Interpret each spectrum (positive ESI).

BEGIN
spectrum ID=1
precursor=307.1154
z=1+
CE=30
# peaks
307.1157 | 1.00 "precursor"
239.0443 | 0.03
117.0905 | 0.02 "C6H13O2+"
115.0752 | 0.18 "C6H11O2+"
97.0650 | 0.06 "C6H9O+"
68.9103 | 0.03
59.0498 | 0.13 "C3H7O+"
57.0342 | 0.03 "C3H5O+"
END
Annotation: Best ion formula, uncertain: C14H20NaO6+. Another ion of the same compound would help confirm this. It comes off at 538 s.

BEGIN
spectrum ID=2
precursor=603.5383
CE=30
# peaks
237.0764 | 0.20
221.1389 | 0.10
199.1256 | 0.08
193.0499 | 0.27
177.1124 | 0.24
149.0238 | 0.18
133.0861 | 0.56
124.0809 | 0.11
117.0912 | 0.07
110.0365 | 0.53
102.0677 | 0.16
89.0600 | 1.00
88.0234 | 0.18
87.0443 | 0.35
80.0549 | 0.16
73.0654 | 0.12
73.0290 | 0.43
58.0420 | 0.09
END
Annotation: Low-mass fragments fit 133.0861 C6H13O3+, 117.0912 C6H13O2+, 89.0600 C4H9O2+, 87.0443 C4H7O2+, 73.0654 C4H9O+, 73.0290 C3H5O2+. Often a marker: 133.0861 (polyethylene glycol unit), 89.0600 (polyethylene glycol unit); isomers are possible. No confident formula. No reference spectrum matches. The spectrum may be mixed. It comes off at 696 s.

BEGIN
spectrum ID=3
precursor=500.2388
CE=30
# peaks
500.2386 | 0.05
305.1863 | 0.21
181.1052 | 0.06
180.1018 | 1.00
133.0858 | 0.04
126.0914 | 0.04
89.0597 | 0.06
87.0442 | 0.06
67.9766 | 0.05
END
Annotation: Low-mass fragments fit 89.0597 C4H9O2+, 87.0442 C4H7O2+. Tentative formulas, best first: C26H34N3O7+ (score 0.34, explains 90%). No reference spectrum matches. It comes off at 517 s.

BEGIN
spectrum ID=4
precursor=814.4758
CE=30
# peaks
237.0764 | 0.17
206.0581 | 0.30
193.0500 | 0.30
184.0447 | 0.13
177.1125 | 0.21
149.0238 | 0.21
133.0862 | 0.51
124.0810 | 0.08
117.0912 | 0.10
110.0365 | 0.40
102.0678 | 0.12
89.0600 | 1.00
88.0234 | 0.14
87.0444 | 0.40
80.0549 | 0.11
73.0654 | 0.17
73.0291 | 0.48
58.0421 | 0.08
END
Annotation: Low-mass fragments fit 133.0862 C6H13O3+, 117.0912 C6H13O2+, 89.0600 C4H9O2+, 87.0444 C4H7O2+, 73.0654 C4H9O+, 73.0291 C3H5O2+. Often a marker: 133.0862 (polyethylene glycol unit), 89.0600 (polyethylene glycol unit); isomers are possible. No confident formula. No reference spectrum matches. It comes off at 723 s.

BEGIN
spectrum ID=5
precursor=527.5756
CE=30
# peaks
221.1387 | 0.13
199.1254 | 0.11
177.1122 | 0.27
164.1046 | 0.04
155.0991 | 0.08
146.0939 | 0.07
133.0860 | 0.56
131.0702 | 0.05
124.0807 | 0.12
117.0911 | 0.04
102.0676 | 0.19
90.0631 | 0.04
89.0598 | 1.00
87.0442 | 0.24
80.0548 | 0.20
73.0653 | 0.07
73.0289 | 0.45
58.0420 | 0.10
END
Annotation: Low-mass fragments fit 133.0860 C6H13O3+, 89.0598 C4H9O2+, 87.0442 C4H7O2+, 73.0653 C4H9O+, 73.0289 C3H5O2+. Often a marker: 133.0860 (polyethylene glycol unit), 89.0598 (polyethylene glycol unit); isomers are possible. No confident formula. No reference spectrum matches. The spectrum may be mixed. It comes off at 628 s.

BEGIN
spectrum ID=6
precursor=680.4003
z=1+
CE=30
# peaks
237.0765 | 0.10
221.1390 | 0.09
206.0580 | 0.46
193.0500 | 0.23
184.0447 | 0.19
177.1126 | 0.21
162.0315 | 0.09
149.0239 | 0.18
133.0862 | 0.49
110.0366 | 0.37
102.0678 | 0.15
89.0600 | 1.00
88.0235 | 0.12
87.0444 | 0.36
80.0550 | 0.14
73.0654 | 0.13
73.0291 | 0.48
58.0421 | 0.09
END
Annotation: Low-mass fragments fit 133.0862 C6H13O3+, 89.0600 C4H9O2+, 87.0444 C4H7O2+, 73.0654 C4H9O+, 73.0291 C3H5O2+. Often a marker: 133.0862 (polyethylene glycol unit), 89.0600 (polyethylene glycol unit); isomers are possible. Tentative formulas, best first: C36H58NO11+ (score 0.50, explains 86%). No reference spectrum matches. It comes off at 719 s.

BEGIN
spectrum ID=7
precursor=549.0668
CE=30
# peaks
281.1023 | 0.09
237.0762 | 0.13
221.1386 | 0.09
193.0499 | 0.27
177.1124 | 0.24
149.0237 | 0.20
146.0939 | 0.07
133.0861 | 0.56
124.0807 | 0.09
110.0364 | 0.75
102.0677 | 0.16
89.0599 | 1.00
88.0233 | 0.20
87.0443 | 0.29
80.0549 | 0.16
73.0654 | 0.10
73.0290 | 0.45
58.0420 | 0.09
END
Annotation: Tentative formulas, best first: C27H17O13+ (score 0.83, explains 78%). Under C27H17O13+: fragments: 149.0237 C8H5O3+, 73.0290 C3H5O2+. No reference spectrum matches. The spectrum may be mixed. It comes off at 690 s.

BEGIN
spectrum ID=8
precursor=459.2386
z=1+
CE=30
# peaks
441.2276 | 0.38 "C26H33O6+"
423.2175 | 0.16 "C26H31O5+"
399.2178 | 0.18 "C24H31O5+"
381.2072 | 0.33 "C24H29O4+"
353.2115 | 0.12 "C23H29O3+"
321.1862 | 0.10 "C22H25O2+"
293.1886 | 0.08
168.1031 | 0.08
149.0243 | 0.08 "C8H5O3+"
137.0601 | 0.08 "C8H9O2+"
133.0859 | 0.23
110.0363 | 0.27 "C6H6O2+•"
95.0493 | 1.00 "C6H7O+"
89.0600 | 0.48
87.0445 | 0.08 "C4H7O2+"
73.0291 | 0.11 "C3H5O2+"
67.9743 | 0.17
67.0550 | 0.10 "C5H7+"
END
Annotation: C26H35O7+; most likely C26H34O7 as [M+H]+. No structure assigned. It comes off at 684 s.

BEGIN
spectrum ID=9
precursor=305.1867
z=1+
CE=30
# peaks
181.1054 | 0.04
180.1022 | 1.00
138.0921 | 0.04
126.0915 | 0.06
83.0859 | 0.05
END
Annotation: Tentative formulas, best first: C17H25N2O3+ (score 0.88, explains 87%). If right, neutral C17H24N2O3, [M+H]+. Under C17H25N2O3+: main product ions: 180.1022 C10H14NO2+, 138.0921 C8H12NO+, 126.0915 C7H12NO+, 83.0859 C6H11+. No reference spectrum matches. It comes off at 717 s.

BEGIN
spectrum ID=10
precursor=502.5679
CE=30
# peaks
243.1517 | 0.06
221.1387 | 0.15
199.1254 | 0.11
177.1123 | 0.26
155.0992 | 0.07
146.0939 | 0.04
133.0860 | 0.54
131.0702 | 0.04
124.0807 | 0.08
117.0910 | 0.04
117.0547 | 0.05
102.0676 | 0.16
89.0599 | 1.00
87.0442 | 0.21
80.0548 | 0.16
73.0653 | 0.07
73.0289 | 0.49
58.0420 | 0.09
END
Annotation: Low-mass fragments fit 133.0860 C6H13O3+, 117.0547 C5H9O3+, 89.0599 C4H9O2+, 87.0442 C4H7O2+, 73.0653 C4H9O+, 73.0289 C3H5O2+. Often a marker: 133.0860 (polyethylene glycol unit), 89.0599 (polyethylene glycol unit); isomers are possible. No confident formula. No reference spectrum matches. The spectrum may be mixed. It comes off at 619 s.

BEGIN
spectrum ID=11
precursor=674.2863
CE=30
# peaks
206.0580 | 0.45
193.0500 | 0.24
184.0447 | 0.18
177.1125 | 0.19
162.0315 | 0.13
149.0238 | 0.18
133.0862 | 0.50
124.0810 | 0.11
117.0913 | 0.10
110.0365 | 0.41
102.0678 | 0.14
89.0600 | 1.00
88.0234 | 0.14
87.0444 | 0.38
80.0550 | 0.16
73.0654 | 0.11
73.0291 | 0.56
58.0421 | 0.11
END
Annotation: Low-mass fragments fit 133.0862 C6H13O3+, 117.0913 C6H13O2+, 89.0600 C4H9O2+, 87.0444 C4H7O2+, 73.0654 C4H9O+, 73.0291 C3H5O2+. Often a marker: 133.0862 (polyethylene glycol unit), 89.0600 (polyethylene glycol unit); isomers are possible. Tentative formulas, best first: C27H48NO18+ (score 0.42, explains 88%). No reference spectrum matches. It comes off at 719 s.

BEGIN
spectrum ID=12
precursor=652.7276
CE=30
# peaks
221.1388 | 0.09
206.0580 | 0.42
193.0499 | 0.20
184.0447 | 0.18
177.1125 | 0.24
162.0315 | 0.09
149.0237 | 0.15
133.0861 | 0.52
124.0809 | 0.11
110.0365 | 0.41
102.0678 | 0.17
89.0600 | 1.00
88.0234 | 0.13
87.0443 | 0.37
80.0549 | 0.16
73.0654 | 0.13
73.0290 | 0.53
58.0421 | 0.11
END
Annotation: Low-mass fragments fit 133.0861 C6H13O3+, 89.0600 C4H9O2+, 87.0443 C4H7O2+, 73.0654 C4H9O+, 73.0290 C3H5O2+. Often a marker: 133.0861 (polyethylene glycol unit), 89.0600 (polyethylene glycol unit); isomers are possible. No confident formula. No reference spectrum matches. It comes off at 720 s.

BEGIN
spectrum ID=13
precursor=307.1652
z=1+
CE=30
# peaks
307.1649 | 0.61 "precursor"
290.1376 | 0.63
289.1846 | 0.09
289.1548 | 1.00 "C16H21N2O3+"
272.1276 | 0.53 "C16H18NO3+"
244.1324 | 0.27 "C15H18NO2+"
230.1177 | 0.28 "C14H16NO2+"
216.1379 | 0.09 "C14H18NO+"
216.1020 | 0.10 "C13H14NO2+"
202.1227 | 0.15 "C13H16NO+"
164.0706 | 0.28 "C9H10NO2+"
150.0551 | 0.61 "C8H8NO2+"
140.1069 | 0.20 "C8H14NO+"
138.0914 | 0.39 "C8H12NO+"
122.0600 | 0.55 "C7H8NO+"
108.0442 | 0.23 "C6H6NO+"
97.0647 | 0.21 "C6H9O+"
95.0858 | 0.09 "C7H11+"
END
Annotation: C16H23N2O4+; most likely C16H22N2O4 as [M+H]+. No structure assigned. It comes off at 518 s.

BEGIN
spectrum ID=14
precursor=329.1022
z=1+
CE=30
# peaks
329.1021 | 1.00 "precursor"
311.0905 | 0.13 "C18H15O5+"
299.0917 | 0.14 "C17H15O5+"
293.0810 | 0.20 "C18H13O4+"
174.9921 | 0.14
165.0548 | 0.32 "C9H9O3+"
163.0388 | 0.19 "C9H7O3+"
149.0599 | 0.28 "C9H9O2+"
148.0519 | 0.48 "C9H8O2+•"
147.0441 | 0.74 "C9H7O2+"
135.0442 | 0.27 "C8H7O2+"
133.0283 | 0.14 "C8H5O2+"
131.0492 | 0.14 "C9H7O+"
123.0441 | 0.24 "C7H7O2+"
119.0491 | 0.22 "C8H7O+"
107.0490 | 0.20 "C7H7O+"
98.9841 | 0.85
67.8877 | 0.14
END
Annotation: Ion formula C18H17O6+; adduct and structure open. It comes off at 564 s.

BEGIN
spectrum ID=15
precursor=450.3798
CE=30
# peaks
450.3799 | 1.00 "precursor"
256.2646 | 0.03 "C16H34NO+"
220.1549 | 0.04 "C10H22NO4+"
206.0581 | 0.18
193.0496 | 0.03
184.0443 | 0.10
177.1124 | 0.03
176.1283 | 0.08 "C8H18NO3+"
162.0315 | 0.05
133.0859 | 0.07
114.0914 | 0.04 "C6H12NO+"
103.0390 | 0.03 "C4H7O3+"
89.0600 | 0.20
88.0759 | 0.03 "C4H10NO+"
87.0442 | 0.04 "C4H7O2+"
73.0290 | 0.05 "C3H5O2+"
70.0658 | 0.03 "C4H8N+"
50.0423 | 0.05
END
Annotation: [M+H]+ of C24H51NO6; a weak lead is CCCCCCCCCCCCN(CCOCCOCCO)CCOCCOCCO or something close to it. It comes off at 716 s.
Structure candidates for C24H51NO6 [M+H]+, most likely first: CCCCCCCCCCCCN(CCOCCOCCO)CCOCCOCCO (0.26) | none of these (0.74)

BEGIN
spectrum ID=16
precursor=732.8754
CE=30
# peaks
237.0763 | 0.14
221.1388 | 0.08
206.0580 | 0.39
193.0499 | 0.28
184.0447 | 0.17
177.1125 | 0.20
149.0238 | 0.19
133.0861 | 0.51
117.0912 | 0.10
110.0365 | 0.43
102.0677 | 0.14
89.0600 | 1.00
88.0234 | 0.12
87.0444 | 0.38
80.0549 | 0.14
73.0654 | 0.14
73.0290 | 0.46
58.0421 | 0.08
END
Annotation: Low-mass fragments fit 133.0861 C6H13O3+, 117.0912 C6H13O2+, 89.0600 C4H9O2+, 87.0444 C4H7O2+, 73.0654 C4H9O+, 73.0290 C3H5O2+. Often a marker: 133.0861 (polyethylene glycol unit), 89.0600 (polyethylene glycol unit); isomers are possible. No confident formula. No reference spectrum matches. It comes off at 721 s.

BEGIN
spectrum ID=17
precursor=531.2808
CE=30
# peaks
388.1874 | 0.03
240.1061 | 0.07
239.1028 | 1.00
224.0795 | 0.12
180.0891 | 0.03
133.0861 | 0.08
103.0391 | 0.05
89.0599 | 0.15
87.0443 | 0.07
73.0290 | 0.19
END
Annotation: Low-mass fragments fit 133.0861 C6H13O3+, 103.0391 C4H7O3+, 89.0599 C4H9O2+, 87.0443 C4H7O2+, 73.0290 C3H5O2+. Tentative formulas, best first: C27H39N4O7+ (score 0.09, explains 94%). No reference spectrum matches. It comes off at 570 s.

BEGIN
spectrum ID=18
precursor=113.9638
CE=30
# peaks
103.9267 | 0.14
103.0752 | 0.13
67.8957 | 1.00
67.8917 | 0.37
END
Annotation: Reads as inorganic or metal-containing ion. The spectrum may be mixed. It comes off at 672 s.

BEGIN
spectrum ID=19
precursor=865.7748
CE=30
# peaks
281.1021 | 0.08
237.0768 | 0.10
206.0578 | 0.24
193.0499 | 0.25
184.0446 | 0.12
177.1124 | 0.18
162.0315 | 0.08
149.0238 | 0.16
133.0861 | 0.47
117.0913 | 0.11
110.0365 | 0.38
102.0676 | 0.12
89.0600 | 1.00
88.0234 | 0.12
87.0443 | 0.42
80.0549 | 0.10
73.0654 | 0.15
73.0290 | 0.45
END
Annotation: Low-mass fragments fit 133.0861 C6H13O3+, 117.0913 C6H13O2+, 89.0600 C4H9O2+, 87.0443 C4H7O2+, 73.0654 C4H9O+, 73.0290 C3H5O2+. Often a marker: 133.0861 (polyethylene glycol unit), 89.0600 (polyethylene glycol unit); isomers are possible. No confident formula. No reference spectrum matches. It comes off at 720 s.

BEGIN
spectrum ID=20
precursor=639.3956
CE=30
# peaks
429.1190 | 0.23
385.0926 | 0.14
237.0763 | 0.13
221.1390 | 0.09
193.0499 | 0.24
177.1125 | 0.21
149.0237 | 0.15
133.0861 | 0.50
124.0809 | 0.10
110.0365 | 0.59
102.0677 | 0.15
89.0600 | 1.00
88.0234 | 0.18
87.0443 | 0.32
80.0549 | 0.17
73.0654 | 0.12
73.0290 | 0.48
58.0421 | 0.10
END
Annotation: Tentative formulas, best first: C31H59O13+ (score 0.50, explains 78%). If right, neutral C31H58O13, [M+H]+. Under C31H59O13+: assigned ions: 237.0763 C12H13O5+, 221.1390 C10H21O5+, 193.0499 C10H9O4+, 177.1125 C8H17O4+, 149.0237 C8H5O3+, 133.0861 C6H13O3+, 89.0600 C4H9O2+, 87.0443 C4H7O2+, 73.0654 C4H9O+, 73.0290 C3H5O2+. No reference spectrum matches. The spectrum may be mixed. It comes off at 700 s.

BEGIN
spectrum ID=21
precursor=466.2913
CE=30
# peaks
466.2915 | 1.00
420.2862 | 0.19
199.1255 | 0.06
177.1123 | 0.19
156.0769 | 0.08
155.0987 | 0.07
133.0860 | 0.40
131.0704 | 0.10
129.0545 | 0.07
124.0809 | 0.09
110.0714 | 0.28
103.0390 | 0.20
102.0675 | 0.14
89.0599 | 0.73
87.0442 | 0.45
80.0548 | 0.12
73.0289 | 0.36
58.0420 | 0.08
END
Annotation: Tentative formulas, best first: C24H40N3O6+ (score 0.65, explains 82%). If right, neutral C24H39N3O6, [M+H]+. Under C24H40N3O6+: main product ions: 420.2862 C23H38N3O4+, 156.0769 C6H10N3O2+, 131.0704 C6H11O3+, 129.0545 C6H9O3+, 110.0714 C5H8N3+, 103.0390 C4H7O3+, 87.0442 C4H7O2+, 73.0289 C3H5O2+. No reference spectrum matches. The spectrum may be mixed. It comes off at 575 s.

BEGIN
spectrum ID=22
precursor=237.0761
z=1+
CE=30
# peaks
237.0761 | 1.00 "precursor"
194.0533 | 0.03
193.0497 | 0.76 "C10H9O4+"
149.0235 | 0.46 "C8H5O3+"
END
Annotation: C12H13O5+; most likely C12H12O5 as [M+H]+. No structure assigned. It comes off at 686 s.
Structure candidates, most likely first: O=C1OCCOCCOC(=O)c2cccc1c2 as [M+H]+ (0.13) | O=C1OCCOCCOC(=O)c2ccc1cc2 as [M+H]+ (0.12) | O=C1OCCOCCOC(=O)c2ccccc21 as [M+H]+ (0.08) | Bis(2-Hydroxyethyl) terephthalate, O=C(OCCO)c1ccc(C(=O)OCCO)cc1 as [M+H-H2O]+ (0.06) | none of these (0.61)

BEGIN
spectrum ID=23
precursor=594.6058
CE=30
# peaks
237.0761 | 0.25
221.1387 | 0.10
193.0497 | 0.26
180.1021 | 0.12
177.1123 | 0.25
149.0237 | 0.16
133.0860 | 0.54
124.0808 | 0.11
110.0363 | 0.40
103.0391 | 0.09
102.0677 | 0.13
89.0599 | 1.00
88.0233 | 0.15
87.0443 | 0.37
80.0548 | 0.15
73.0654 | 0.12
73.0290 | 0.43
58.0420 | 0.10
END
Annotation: Low-mass fragments fit 133.0860 C6H13O3+, 103.0391 C4H7O3+, 89.0599 C4H9O2+, 87.0443 C4H7O2+, 73.0654 C4H9O+, 73.0290 C3H5O2+. Often a marker: 133.0860 (polyethylene glycol unit), 89.0599 (polyethylene glycol unit); isomers are possible. No confident formula. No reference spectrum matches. The spectrum may be mixed. It comes off at 689 s.

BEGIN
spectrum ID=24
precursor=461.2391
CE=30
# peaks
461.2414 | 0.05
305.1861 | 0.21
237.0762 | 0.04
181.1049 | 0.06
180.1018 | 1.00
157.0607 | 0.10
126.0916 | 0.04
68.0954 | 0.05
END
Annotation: Low-mass fragments fit 157.0607 C6H9N2O3+. Tentative formulas, best first: C23H33N4O6+ (score 0.16, explains 87%). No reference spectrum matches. It comes off at 552 s.

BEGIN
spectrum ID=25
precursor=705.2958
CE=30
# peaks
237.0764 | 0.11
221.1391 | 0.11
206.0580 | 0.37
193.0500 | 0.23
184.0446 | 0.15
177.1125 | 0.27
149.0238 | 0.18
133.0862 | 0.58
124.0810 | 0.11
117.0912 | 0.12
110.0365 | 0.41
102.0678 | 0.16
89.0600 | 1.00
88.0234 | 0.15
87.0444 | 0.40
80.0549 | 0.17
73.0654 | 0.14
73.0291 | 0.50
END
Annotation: Tentative formulas, best first: C32H49O17+ (score 0.59, explains 84%). If right, neutral C32H48O17, [M+H]+. Under C32H49O17+: assigned ions: 237.0764 C12H13O5+, 221.1391 C10H21O5+, 193.0500 C10H9O4+, 177.1125 C8H17O4+, 149.0238 C8H5O3+, 133.0862 C6H13O3+, 117.0912 C6H13O2+, 89.0600 C4H9O2+, 87.0444 C4H7O2+, 73.0654 C4H9O+, 73.0291 C3H5O2+. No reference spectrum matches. The spectrum may be mixed. It comes off at 720 s.

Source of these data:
Mass spectrometer: Thermo Scientific Q Exactive Plus
